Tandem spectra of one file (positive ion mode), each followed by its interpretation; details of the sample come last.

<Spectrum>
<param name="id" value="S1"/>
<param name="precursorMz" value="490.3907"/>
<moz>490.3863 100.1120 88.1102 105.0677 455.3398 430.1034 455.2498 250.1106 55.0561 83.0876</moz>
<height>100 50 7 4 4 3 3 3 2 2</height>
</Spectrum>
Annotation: Likely formula C30H51NO4 ([M+H]+, ion C30H52NO4+). (p = 0.84). Elutes at 92 s.
Peak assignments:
- 55.0561 C4H7+
- 100.1120 C6H14N+
- 250.1106 C13H16NO4+
- 490.3863 C30H52NO4+ (precursor)

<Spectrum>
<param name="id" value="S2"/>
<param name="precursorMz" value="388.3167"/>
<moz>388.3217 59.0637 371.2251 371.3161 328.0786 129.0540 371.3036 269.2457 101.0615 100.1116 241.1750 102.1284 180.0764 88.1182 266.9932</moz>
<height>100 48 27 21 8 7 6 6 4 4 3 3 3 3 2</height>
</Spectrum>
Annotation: Small ions: 102.1284 C6H16N+, 101.0615 C5H9O2+, 100.1116 C6H14N+. Elutes at 93 s.

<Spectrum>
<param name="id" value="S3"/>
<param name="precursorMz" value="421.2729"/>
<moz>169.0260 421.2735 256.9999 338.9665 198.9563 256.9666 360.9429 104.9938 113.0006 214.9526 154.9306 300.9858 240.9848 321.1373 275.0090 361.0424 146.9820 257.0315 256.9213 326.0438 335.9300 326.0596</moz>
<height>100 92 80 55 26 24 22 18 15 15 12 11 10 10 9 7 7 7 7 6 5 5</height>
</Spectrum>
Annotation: Best ion formula, uncertain: C21H42O6P+. Another ion of the same compound would help confirm this. Elutes at 93 s.

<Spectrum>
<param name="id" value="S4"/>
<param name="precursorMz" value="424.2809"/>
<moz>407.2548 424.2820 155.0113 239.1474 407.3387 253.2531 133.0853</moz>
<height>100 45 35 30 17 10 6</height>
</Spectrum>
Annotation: Mass differences fit NH3 to 407.2548. Ranked ion formulas (unconfirmed): C20H43NO6P+ 0.46. Elutes at 94 s.

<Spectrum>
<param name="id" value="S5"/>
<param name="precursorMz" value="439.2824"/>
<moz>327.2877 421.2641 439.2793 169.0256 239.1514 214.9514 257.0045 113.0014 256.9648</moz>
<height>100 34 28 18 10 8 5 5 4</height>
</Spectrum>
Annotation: Likely formula C21H43O7P ([M+H]+, ion C21H44O7P+). (p = 0.74). Elutes at 94 s.
Chance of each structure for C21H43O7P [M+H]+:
- CCCCCCCCCCCCCCCCC(=O)OCC(O)COP(=O)(O)OC (in silico): 0.17
- none of these: 0.83
Peak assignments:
- 113.0014 CH6O4P+
- 169.0256 C4H10O5P+
- 327.2877 C20H39O3+
- 439.2793 C21H44O7P+ (precursor)

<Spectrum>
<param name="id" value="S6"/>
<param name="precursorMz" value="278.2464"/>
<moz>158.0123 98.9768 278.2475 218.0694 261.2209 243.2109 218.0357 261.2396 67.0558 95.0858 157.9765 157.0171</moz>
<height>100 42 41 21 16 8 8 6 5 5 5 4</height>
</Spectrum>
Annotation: Best ion formula, uncertain: C18H32NO+. Some main peaks are unassigned, so the spectrum may be mixed. Elutes at 98 s.

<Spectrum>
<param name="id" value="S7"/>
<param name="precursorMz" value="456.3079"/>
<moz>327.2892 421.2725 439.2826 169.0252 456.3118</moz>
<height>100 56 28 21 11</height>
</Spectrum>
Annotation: Best ion formula, uncertain: C21H47NO7P+. Another ion of the same compound would help confirm this. (p = 0.55). Elutes at 101 s.
Peak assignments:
- 169.0252 C4H10O5P+
- 327.2892 C20H39O3+
- 421.2725 C21H42O6P+ loss of H2O + NH3
- 439.2826 C21H44O7P+ loss of NH3
- 456.3118 C21H47NO7P+ (precursor)

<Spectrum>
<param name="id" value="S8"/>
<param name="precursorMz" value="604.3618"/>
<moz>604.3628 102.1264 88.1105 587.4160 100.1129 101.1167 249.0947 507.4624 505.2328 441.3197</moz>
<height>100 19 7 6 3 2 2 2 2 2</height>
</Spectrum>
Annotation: Small ions: 102.1264 C6H16N+, 100.1129 C6H14N+, 88.1105 C5H14N+. Elutes at 102 s.

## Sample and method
Sample origin: Rattus norvegicus
Sample metadata: method: RP LC-QTOF; material: lipid standards
Study: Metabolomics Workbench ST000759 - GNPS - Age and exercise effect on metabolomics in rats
